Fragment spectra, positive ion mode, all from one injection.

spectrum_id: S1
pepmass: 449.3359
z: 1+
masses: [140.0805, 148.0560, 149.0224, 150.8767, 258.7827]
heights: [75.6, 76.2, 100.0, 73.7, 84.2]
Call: Best ion formula, uncertain: C26H45N2O4+. This scan alone may not settle the call. Retention time: 5225 s.

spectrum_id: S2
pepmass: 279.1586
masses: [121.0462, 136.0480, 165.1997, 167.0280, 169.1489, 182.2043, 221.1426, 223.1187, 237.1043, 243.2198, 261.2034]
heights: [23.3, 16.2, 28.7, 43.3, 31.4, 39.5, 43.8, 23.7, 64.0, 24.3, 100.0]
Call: Composition C16H23O4+; not identified further. This scan alone may not settle the call. Some main peaks are unassigned, so the spectrum may be mixed. Retention time: 5220 s.

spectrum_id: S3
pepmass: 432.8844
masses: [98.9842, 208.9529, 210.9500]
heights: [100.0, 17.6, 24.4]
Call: Likely inorganic or metal-containing ion. Retention time: 5221 s.

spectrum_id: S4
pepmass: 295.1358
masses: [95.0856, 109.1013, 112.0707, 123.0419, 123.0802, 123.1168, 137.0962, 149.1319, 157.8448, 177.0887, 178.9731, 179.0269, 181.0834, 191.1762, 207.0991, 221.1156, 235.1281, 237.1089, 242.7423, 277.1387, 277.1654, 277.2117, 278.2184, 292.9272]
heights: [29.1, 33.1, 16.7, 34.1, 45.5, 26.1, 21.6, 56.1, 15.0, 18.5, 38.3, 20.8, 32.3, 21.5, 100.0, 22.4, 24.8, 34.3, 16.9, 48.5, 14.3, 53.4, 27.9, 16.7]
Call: By mass alone: 149.1319 C11H17+, 137.0962 C9H13O+, 123.1168 C9H15+, 123.0802 C8H11O+, 109.1013 C8H13+, 95.0856 C7H11+. No confident formula. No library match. Retention time: 5202 s.

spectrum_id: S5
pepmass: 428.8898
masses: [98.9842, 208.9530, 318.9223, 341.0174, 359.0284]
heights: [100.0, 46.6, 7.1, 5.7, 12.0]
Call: Composition C9H16Cl6O4P+; not identified further. Retention time: 5205 s.

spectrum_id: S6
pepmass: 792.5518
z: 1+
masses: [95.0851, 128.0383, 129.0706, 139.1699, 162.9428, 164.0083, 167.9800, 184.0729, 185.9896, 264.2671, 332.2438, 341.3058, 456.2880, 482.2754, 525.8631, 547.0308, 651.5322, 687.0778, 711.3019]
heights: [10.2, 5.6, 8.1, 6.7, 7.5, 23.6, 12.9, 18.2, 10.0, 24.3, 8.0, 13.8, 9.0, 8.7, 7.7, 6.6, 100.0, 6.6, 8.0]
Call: Composition C45H79NO8P+; not identified further. Retention time: 5174 s.

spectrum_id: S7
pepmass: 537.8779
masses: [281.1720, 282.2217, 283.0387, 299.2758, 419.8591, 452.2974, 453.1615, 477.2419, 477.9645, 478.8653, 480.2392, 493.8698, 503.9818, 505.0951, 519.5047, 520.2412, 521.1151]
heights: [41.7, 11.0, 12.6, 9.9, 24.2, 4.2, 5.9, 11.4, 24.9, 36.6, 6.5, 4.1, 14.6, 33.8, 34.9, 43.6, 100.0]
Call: Likely inorganic or metal-containing ion. This scan alone may not settle the call. Retention time: 5196 s.

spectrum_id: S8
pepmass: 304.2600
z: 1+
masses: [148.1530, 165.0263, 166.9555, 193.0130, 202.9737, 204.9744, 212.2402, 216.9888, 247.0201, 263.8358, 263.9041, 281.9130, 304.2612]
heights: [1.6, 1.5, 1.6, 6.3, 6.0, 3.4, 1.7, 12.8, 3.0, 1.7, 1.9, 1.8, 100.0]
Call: Composition C18H35NNaO+; not identified further. Another ion of the same compound would help confirm this. Retention time: 5178 s.

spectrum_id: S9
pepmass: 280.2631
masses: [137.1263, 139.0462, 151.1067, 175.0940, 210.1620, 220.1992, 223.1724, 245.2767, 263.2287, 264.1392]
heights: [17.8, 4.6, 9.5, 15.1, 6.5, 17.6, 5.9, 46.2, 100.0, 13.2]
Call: Composition C18H34NO+; not identified further. This scan alone may not settle the call. Some main peaks are unassigned, so the spectrum may be mixed. Retention time: 5217 s.

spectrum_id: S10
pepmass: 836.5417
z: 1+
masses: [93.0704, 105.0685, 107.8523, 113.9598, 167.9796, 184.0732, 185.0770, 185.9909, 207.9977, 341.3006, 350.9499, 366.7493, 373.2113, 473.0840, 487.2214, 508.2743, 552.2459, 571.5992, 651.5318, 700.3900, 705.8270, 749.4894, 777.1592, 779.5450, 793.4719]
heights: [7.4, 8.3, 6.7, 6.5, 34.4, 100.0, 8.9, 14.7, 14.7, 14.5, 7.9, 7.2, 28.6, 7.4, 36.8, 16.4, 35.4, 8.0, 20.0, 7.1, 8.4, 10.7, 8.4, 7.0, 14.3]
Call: Best ion formula, uncertain: C46H79NO10P+. Retention time: 5218 s.

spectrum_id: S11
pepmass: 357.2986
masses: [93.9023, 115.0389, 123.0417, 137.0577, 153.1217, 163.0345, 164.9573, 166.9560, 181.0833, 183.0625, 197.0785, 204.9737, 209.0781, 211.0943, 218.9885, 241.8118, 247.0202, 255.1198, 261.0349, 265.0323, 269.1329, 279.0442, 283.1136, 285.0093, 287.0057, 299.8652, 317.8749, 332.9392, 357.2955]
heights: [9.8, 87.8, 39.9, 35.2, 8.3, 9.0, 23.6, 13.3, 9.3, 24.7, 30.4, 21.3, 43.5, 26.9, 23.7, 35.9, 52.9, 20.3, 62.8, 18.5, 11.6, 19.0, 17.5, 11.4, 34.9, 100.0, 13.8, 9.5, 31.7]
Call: Likely formula C21H40O4 ([M+H]+, ion C21H41O4+). Retention time: 5172 s.

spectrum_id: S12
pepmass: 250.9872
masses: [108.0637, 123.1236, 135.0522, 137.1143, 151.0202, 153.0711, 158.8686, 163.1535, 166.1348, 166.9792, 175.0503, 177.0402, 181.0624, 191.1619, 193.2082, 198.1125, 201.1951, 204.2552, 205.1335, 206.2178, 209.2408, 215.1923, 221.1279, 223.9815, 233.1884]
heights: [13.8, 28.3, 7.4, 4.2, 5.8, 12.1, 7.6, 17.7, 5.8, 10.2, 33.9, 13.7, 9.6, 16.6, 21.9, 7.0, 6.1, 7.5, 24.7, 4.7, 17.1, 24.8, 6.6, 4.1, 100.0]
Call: Likely inorganic or metal-containing ion. This scan alone may not settle the call. Retention time: 5182 s.

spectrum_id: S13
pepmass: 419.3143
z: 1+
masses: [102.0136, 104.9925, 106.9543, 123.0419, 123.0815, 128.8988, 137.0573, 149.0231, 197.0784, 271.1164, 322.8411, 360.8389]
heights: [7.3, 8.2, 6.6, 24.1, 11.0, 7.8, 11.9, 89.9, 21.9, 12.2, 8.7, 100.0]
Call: Likely formula C26H42O4 ([M+H]+, ion C26H43O4+). Retention time: 5177 s.

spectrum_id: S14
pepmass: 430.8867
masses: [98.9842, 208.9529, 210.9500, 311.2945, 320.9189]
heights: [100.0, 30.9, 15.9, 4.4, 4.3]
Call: Likely inorganic or metal-containing ion. Retention time: 5168 s.

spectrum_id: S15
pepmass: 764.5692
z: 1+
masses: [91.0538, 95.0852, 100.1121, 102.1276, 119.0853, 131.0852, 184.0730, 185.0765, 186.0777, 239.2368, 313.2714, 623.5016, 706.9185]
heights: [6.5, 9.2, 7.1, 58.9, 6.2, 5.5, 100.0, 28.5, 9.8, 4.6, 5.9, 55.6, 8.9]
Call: By mass alone: 131.0852 C10H11+, 119.0853 C9H11+, 102.1276 C6H16N+, 100.1121 C6H14N+, 95.0852 C7H11+, 91.0538 C7H7+. No confident formula. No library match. Retention time: 5213 s.

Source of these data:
Organism or sample type: Mus musculus
Acquired on: LTQ Orbitrap Velos
Preparation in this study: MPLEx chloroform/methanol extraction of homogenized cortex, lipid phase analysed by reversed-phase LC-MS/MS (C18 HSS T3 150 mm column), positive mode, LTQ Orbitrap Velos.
Strain: C57BL/6J
Extract: MPLEx chloroform/methanol, lipid phase
Treatment: wild-type West Nile virus
Material: brain cortex
Method: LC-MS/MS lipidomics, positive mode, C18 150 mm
Time: 2 days
Title: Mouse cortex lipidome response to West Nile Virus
